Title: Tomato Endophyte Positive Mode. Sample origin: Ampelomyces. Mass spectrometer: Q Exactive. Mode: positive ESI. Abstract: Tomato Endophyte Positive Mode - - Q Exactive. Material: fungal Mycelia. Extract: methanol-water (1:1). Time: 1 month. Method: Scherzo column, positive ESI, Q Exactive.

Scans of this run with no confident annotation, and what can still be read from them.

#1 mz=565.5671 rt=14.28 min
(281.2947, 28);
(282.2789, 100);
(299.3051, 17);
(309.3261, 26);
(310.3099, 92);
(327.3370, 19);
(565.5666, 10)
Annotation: [M+H]+ of C36H72N2O2; probably N-[2-(hexadecanoylamino)ethyl]octadecanamide, CCCCCCCCCCCCCCCCCC(=O)NCCNC(=O)CCCCCCCCCCCCCCC or a near isomer. Class: Fatty Acyls.
Chance of each structure for C36H72N2O2 [M+H]+: 0.73 N-[2-(hexadecanoylamino)ethyl]octadecanamide, CCCCCCCCCCCCCCCCCC(=O)NCCNC(=O)CCCCCCCCCCCCCCC | 0.27 none of these
Peak assignments: 565.5666 C36H73N2O2+ precursor | 327.3370 C20H43N2O+ | 310.3099 C20H40NO+ | 309.3261 C20H41N2+ | 299.3051 C18H39N2O+ | 282.2789 C18H36NO+ | 281.2947 C18H37N2+

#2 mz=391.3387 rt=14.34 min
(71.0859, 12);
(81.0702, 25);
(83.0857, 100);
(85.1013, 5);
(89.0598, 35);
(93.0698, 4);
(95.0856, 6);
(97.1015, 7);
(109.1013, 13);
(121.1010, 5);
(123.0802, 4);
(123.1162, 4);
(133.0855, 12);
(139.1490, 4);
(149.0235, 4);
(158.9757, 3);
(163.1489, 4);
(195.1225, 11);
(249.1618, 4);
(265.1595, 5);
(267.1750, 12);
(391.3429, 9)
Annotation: Low-mass fragments fit 121.1010 C9H13+, 109.1013 C8H13+, 97.1015 C7H13+, 95.0856 C7H11+, 89.0598 C4H9O2+, 83.0857 C6H11+, 81.0702 C6H9+, 71.0859 C5H11+. Often a marker: 89.0598 (polyethylene glycol unit); isomers are possible.

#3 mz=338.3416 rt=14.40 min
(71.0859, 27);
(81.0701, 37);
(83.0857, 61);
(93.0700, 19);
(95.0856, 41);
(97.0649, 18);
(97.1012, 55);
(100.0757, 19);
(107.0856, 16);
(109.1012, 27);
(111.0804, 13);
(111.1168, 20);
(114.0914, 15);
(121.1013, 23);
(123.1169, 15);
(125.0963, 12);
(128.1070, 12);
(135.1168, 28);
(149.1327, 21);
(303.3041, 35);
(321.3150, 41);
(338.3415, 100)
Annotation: Ion C22H44NO+, likely [M+H]+ of C22H43NO; structure open. Class: Fatty Acyls.
Peak assignments: 338.3415 C22H44NO+ precursor | 321.3150 C22H41O+ (NH3 lost) | 303.3041 C22H39+ (H2O + NH3 lost) | 149.1327 C11H17+ | 135.1168 C10H15+ | 128.1070 C7H14NO+ | 125.0963 C8H13O+ | 123.1169 C9H15+ | 121.1013 C9H13+ | 114.0914 C6H12NO+ | 111.1168 C8H15+ | 111.0804 C7H11O+ | 109.1012 C8H13+ | 107.0856 C8H11+ | 100.0757 C5H10NO+ | 97.1012 C7H13+ | 97.0649 C6H9O+ | 95.0856 C7H11+ | 93.0700 C7H9+ | 83.0857 C6H11+ | 81.0701 C6H9+ | 71.0859 C5H11+

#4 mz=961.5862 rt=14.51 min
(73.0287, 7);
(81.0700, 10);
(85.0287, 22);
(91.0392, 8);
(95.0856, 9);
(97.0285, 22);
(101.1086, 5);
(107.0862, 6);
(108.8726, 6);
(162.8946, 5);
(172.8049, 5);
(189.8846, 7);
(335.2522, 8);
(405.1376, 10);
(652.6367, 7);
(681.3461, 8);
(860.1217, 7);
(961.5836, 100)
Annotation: Low-mass fragments fit 107.0862 C8H11+, 97.0285 C5H5O2+, 95.0856 C7H11+, 91.0392 C3H7O3+, 85.0287 C4H5O2+, 81.0700 C6H9+, 73.0287 C3H5O2+.

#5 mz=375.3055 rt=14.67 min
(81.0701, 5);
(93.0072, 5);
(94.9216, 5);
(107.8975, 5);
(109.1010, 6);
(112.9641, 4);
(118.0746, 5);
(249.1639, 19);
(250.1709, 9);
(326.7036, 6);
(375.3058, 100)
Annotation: The ion is C28H39+. This scan alone may not settle the call.
Peak assignments: 375.3058 C28H39+ precursor | 250.1709 C19H22+• | 249.1639 C19H21+ | 109.1010 C8H13+ | 81.0701 C6H9+

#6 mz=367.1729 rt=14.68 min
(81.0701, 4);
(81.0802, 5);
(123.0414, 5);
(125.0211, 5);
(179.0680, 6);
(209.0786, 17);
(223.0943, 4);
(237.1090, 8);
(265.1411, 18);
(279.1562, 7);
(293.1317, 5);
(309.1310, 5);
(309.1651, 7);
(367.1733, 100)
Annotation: Best ion formula, uncertain: C17H28NaO7+.
Peak assignments: 367.1733 C17H28NaO7+ precursor | 309.1310 C14H22NaO6+ (C3H6O lost) | 279.1562 C14H24NaO4+ (C3H4O3 lost) | 265.1411 C13H22NaO4+ | 237.1090 C11H18NaO4+ | 223.0943 C10H16NaO4+ | 209.0786 C9H14NaO4+ | 179.0680 C8H12NaO3+ | 125.0211 C4H6NaO3+ | 123.0414 C5H8NaO2+ | 81.0701 C6H9+

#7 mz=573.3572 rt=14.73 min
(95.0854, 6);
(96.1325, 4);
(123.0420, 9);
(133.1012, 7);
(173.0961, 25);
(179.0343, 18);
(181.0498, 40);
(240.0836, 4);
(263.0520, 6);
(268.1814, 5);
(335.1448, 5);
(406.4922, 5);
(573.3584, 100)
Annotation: Low-mass fragments fit 133.1012 C10H13+, 95.0854 C7H11+.

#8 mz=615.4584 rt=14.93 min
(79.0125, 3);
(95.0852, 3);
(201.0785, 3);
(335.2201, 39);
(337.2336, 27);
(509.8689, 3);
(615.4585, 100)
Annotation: Ion C36H64NaO6+, likely [M+Na]+ of C36H64O6; structure open.
Peak assignments: 615.4585 C36H64NaO6+ precursor | 337.2336 C18H34NaO4+ | 335.2201 C18H32NaO4+ | 95.0852 C7H11+
